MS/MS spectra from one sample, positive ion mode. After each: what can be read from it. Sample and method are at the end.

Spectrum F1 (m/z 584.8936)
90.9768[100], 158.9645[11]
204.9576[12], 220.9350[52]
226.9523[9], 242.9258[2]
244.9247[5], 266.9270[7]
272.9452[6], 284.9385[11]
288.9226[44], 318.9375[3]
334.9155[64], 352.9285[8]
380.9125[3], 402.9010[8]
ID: Reads as inorganic or metal-containing ion. Confidence 0.80. Retention 0.6 min.

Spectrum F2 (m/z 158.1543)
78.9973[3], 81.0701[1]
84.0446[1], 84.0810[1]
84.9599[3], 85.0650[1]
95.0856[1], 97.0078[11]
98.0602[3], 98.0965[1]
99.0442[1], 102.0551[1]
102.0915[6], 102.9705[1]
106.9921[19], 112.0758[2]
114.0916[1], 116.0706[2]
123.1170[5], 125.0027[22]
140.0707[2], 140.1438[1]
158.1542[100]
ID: Ion formula C9H20NO+; adduct and structure open. This scan alone may not settle the call. Retention 0.8 min.

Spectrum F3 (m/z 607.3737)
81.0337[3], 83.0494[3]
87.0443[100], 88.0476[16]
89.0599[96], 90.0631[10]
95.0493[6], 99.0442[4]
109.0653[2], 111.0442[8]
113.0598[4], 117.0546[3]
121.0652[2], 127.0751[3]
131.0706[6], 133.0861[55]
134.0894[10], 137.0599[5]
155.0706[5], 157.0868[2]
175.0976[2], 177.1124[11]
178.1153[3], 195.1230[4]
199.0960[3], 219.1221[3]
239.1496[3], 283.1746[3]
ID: Ion C26H56NO14+, likely [M+NH4]+ of C26H52O14; structure open. What was isolated is the M+1 isotope of that ion. Confidence 0.84. Retention 5.4 min.

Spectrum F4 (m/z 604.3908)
83.0495[2], 85.0650[18] <C5H9O+>
87.0442[59] <C4H7O2+>, 89.0599[100] <C4H9O2+>
95.0498[2], 99.0441[2]
109.0649[2], 113.0596[2]
117.0549[3], 117.0912[10] <C6H13O2+>
127.0757[2], 129.0912[30] <C7H13O2+>
131.0705[6] <C6H11O3+>, 133.0861[61] <C6H13O3+>
173.1176[14] <C9H17O3+>, 175.0964[3]
177.1125[16] <C8H17O4+>, 221.1370[3]
587.3631[4] <C27H55O13+ (loss of NH3)>, 604.3862[3] <C27H58NO13+ precursor>
ID: Tentatively C=CCOCCOCCOCCOCCOCCOCCOCCOCCOCCOCCOCCOCCO (C27H54O13, [M+NH4]+). Confidence 0.56. Retention 5.9 min.
Structure candidates for C27H54O13 [M+NH4]+, most likely first: 56% C=CCOCCOCCOCCOCCOCCOCCOCCOCCOCCOCCOCCOCCO | 44% not listed

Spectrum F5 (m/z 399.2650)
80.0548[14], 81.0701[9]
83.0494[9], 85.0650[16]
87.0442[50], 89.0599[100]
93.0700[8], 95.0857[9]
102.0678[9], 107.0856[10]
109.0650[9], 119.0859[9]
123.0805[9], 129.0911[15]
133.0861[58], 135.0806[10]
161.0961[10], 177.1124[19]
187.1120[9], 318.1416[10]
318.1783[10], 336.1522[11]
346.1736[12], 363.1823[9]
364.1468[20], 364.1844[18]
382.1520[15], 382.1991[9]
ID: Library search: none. No confident formula. Fragments with one fitting formula: 135.0806 C9H11O+, 133.0861 C6H13O3+, 129.0911 C7H13O2+, 123.0805 C8H11O+, 119.0859 C9H11+, 109.0650 C7H9O+, 107.0856 C8H11+, 95.0857 C7H11+, 93.0700 C7H9+, 89.0599 C4H9O2+, 87.0442 C4H7O2+, 85.0650 C5H9O+, 83.0494 C5H7O+, 81.0701 C6H9+. Commonly read as 133.0861 (polyethylene glycol unit), 89.0599 (polyethylene glycol unit), though other structures fit. Retention 6.3 min.

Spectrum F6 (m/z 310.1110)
109.0284[5] <C6H5O2+>, 111.0440[5] <C6H7O2+ (loss of C9H13NO2S)>
121.0396[4], 156.9955[59] <C6H5O3S+ (loss of C9H15NO)>
251.0374[21] <C12H11O4S+ (loss of C3H9N)>, 293.0844[100] <C15H17O4S+ (loss of NH3)>
ID: Tentatively 4-((4-Isopropoxyphenyl)sulfonyl)phenol, CC(C)Oc1ccc(S(=O)(=O)c2ccc(O)cc2)cc1 (C15H16O4S, [M+NH4]+). Class: Benzene and substituted derivatives. Confidence 0.60. Retention 9.0 min.
Structure candidates for C15H16O4S [M+NH4]+, most likely first: 60% 4-((4-Isopropoxyphenyl)sulfonyl)phenol, CC(C)Oc1ccc(S(=O)(=O)c2ccc(O)cc2)cc1 | 40% not listed

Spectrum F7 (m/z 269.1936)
77.0058[31] <C2H5OS+ (loss of C14H24)>, 79.0545[5] <C6H7+ (loss of C10H22OS)>
81.0702[72] <C6H9+ (loss of C10H20OS)>, 83.0858[55] <C6H11+ (loss of C10H18OS)>
87.0264[9] <C4H7S+ (loss of C12H22O)>, 91.0214[19] <C3H7OS+ (loss of C13H22)>
93.0703[6] <C7H9+ (loss of C9H20OS)>, 95.0856[100] <C7H11+ (loss of C9H18OS)>
97.1014[48] <C7H13+ (loss of C9H16OS)>, 105.0370[10] <C4H9OS+ (loss of C12H20)>
109.1013[80] <C8H13+ (loss of C8H16OS)>, 111.1171[28] <C8H15+ (loss of C8H14OS)>
115.0575[6] <C6H11S+ (loss of C10H18O)>, 119.0527[12] <C5H11OS+ (loss of C11H18)>
121.1013[7] <C9H13+ (loss of C7H16OS)>, 123.1170[53] <C9H15+ (loss of C7H14OS)>
124.0871[18], 125.1324[12] <C9H17+ (loss of C7H12OS)>
129.0736[5] <C7H13S+ (loss of C9H16O)>, 133.0682[21] <C6H13OS+ (loss of C10H16)>
137.1326[28] <C10H17+ (loss of C6H12OS)>, 147.0839[13] <C7H15OS+ (loss of C9H14)>
148.0874[7], 151.1488[13] <C11H19+ (loss of C5H10OS)>
165.1643[9] <C12H21+ (loss of C4H8OS)>, 173.0996[6] <C9H17OS+ (loss of C7H12)>
221.2271[10] <C16H29+ (loss of OS)>, 243.1752[5]
ID: Best ion formula, uncertain: C16H29OS+. Confidence 0.57. Retention 12.5 min.

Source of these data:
Source given for the study: environmental samples
Instrument: Q Exactive
Study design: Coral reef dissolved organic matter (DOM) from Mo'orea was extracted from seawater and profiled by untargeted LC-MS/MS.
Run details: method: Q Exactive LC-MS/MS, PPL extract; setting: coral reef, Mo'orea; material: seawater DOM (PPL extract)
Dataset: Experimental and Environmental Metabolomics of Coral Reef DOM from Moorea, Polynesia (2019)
